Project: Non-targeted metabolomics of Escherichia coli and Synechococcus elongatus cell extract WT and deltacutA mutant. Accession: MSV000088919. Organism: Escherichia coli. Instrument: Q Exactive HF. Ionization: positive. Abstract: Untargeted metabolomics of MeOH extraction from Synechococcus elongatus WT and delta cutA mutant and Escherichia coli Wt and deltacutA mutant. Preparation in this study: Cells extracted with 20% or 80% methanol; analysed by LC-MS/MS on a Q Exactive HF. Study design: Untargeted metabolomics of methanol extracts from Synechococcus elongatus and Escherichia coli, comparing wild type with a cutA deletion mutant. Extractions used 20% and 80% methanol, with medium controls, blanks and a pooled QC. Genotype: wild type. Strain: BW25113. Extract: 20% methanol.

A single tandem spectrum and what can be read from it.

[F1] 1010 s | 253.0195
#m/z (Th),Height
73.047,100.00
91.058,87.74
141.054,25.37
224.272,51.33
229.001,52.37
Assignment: Likely iron adduct ion: FeC7H17O4S+. This scan alone may not settle the call.
